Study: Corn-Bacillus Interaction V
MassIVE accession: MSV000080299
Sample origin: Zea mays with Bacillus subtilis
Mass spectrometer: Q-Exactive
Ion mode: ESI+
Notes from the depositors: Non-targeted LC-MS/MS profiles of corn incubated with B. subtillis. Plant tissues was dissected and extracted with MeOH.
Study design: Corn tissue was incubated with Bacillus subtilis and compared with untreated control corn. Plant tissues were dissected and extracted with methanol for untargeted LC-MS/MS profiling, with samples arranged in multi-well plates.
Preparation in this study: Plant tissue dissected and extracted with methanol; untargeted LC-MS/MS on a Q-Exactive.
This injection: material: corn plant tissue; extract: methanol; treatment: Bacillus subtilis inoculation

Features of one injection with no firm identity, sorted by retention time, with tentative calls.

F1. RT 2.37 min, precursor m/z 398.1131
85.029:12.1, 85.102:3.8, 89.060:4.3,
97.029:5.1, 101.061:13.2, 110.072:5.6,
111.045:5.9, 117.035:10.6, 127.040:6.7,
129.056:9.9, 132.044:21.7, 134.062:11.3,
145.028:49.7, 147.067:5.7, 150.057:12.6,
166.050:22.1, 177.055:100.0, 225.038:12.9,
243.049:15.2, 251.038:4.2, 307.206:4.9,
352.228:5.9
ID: By mass alone: 127.040 C6H7O3+, 111.045 C6H7O2+, 101.061 C5H9O2+, 97.029 C5H5O2+, 85.029 C4H5O2+.

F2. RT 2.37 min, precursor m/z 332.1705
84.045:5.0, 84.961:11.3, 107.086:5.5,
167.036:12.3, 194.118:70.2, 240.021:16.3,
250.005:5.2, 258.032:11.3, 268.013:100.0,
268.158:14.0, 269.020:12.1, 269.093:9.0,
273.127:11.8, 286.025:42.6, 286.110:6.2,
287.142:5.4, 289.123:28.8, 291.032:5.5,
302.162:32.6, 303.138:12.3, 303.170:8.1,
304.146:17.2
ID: By mass alone: 107.086 C8H11+, 84.045 C4H6NO+.

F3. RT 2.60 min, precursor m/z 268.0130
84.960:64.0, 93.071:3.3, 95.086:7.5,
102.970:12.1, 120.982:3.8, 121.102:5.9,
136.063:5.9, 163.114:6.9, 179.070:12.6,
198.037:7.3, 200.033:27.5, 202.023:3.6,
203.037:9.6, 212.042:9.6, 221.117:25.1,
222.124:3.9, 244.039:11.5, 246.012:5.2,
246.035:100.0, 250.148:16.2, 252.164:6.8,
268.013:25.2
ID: Not annotated.

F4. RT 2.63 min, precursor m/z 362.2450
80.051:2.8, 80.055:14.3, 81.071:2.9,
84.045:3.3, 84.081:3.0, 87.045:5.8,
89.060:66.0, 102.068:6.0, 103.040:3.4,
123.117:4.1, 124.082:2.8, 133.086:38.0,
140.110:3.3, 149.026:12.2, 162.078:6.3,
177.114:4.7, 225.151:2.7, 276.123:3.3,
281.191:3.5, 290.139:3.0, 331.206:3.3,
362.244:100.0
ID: Ranked ion formulas (unconfirmed): C18H37NO4P+, score 0.09. By mass alone: 123.117 C9H15+, 89.060 C4H9O2+, 87.045 C4H7O2+. Often a marker: 89.060 (polyethylene glycol unit); isomers are possible.

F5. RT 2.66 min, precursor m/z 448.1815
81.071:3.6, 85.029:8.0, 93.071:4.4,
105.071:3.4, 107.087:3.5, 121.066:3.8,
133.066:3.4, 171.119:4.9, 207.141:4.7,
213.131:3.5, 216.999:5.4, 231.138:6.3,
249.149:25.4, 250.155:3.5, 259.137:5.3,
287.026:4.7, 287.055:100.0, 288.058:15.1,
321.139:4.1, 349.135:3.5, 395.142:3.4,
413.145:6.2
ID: By mass alone: 85.029 C4H5O2+.

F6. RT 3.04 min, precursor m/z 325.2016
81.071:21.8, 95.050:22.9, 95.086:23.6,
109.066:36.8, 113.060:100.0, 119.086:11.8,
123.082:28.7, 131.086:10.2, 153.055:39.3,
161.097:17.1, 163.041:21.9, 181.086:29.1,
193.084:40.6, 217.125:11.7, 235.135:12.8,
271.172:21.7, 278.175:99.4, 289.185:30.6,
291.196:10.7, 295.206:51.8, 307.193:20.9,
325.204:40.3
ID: Best ion formula, uncertain: C18H29O5+.

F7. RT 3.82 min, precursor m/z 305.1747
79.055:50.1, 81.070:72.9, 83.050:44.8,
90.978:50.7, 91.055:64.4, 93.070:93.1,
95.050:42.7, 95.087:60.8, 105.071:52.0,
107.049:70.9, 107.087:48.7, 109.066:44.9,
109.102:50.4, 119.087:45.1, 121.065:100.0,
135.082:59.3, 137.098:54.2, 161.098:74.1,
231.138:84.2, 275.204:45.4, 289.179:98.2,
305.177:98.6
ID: Best ion formula, uncertain: C18H25O4+.
Peak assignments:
79.055 C6H7+
81.070 C6H9+
83.050 C5H7O+
91.055 C7H7+
93.070 C7H9+
95.050 C6H7O+
95.087 C7H11+
105.071 C8H9+
107.049 C7H7O+
109.066 C7H9O+
121.065 C8H9O+
231.138 C15H19O2+
305.177 precursor

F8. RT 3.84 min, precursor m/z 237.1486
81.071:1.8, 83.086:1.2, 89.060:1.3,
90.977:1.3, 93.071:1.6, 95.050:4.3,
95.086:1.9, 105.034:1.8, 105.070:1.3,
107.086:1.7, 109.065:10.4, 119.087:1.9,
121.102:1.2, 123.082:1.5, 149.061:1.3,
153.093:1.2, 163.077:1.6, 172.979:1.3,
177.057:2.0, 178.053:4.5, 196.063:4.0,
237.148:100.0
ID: C14H21O3+; most likely C14H20O3 as [M+H]+. No structure assigned.
Peak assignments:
81.071 C6H9+
83.086 C6H11+
93.071 C7H9+
95.050 C6H7O+
95.086 C7H11+
105.034 C7H5O+
105.070 C8H9+
107.086 C8H11+
109.065 C7H9O+
119.087 C9H11+
121.102 C9H13+
149.061 C9H9O2+
237.148 precursor

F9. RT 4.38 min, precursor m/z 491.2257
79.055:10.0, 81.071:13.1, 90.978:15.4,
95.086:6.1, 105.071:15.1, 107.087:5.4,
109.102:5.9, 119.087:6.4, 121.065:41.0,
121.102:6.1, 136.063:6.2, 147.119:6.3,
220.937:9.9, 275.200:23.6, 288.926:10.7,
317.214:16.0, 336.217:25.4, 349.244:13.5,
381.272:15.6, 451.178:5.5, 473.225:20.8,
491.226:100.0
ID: Best ion formula, uncertain: C24H36NaO9+. Another ion of the same compound would help confirm this.

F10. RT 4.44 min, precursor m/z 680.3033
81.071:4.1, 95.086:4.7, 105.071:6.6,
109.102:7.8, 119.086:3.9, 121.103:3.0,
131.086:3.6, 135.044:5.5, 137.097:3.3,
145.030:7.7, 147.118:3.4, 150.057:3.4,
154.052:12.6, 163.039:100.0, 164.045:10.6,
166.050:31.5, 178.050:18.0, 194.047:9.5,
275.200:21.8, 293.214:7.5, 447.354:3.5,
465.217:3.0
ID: By mass alone: 109.102 C8H13+, 105.071 C8H9+.

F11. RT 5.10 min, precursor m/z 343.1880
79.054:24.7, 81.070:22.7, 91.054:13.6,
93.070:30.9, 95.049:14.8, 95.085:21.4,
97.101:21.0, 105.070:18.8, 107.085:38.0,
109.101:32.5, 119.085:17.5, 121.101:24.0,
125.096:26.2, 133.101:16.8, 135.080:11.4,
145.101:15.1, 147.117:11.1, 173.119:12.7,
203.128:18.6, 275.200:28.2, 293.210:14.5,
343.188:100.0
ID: C19H28NaO4+; most likely C19H28O4 as [M+Na]+. No structure assigned.
Peak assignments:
79.054 C6H7+
81.070 C6H9+
91.054 C7H7+
93.070 C7H9+
95.049 C6H7O+
95.085 C7H11+
97.101 C7H13+
105.070 C8H9+
107.085 C8H11+
109.101 C8H13+
119.085 C9H11+
121.101 C9H13+
125.096 C8H13O+
133.101 C10H13+
135.080 C9H11O+
145.101 C11H13+
147.117 C11H15+
203.128 C10H19O4+
343.188 precursor

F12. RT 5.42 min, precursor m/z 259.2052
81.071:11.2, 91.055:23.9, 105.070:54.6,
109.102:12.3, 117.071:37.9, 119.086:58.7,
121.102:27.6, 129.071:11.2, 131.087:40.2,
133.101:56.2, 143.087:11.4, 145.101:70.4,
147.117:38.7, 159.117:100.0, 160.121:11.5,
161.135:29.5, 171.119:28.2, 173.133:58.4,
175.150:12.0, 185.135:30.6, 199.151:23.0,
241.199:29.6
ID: Ranked ion formulas (unconfirmed): C18H27O+, score 0.87. If C18H27O+: assigned ions: 173.133 C13H17+, 159.117 C12H15+, 147.117 C11H15+, 145.101 C11H13+, 133.101 C10H13+, 129.071 C10H9+, 119.086 C9H11+, 109.102 C8H13+, 105.070 C8H9+, 91.055 C7H7+, 81.071 C6H9+.

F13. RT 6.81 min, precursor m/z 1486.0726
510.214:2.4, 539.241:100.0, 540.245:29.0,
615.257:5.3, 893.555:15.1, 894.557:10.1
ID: Best ion formula, uncertain: C80H156N2NaO16P2+. Another ion of the same compound would help confirm this. Some main peaks are unassigned, so the spectrum may be mixed.

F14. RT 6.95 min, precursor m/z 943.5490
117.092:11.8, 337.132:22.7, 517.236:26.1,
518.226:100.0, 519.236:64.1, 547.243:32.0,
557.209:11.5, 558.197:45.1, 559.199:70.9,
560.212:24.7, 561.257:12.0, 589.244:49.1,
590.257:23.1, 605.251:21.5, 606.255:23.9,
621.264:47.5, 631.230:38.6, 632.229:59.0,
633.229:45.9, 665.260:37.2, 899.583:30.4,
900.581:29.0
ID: By mass alone: 117.092 C6H13O2+.

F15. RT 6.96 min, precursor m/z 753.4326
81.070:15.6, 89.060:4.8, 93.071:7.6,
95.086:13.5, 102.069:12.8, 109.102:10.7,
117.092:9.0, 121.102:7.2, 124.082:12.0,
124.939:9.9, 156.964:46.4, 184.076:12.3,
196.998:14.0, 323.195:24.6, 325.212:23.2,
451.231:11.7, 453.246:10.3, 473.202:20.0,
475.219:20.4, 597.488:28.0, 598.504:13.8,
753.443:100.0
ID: By mass alone: 121.102 C9H13+, 117.092 C6H13O2+, 95.086 C7H11+, 93.071 C7H9+, 89.060 C4H9O2+, 81.070 C6H9+.
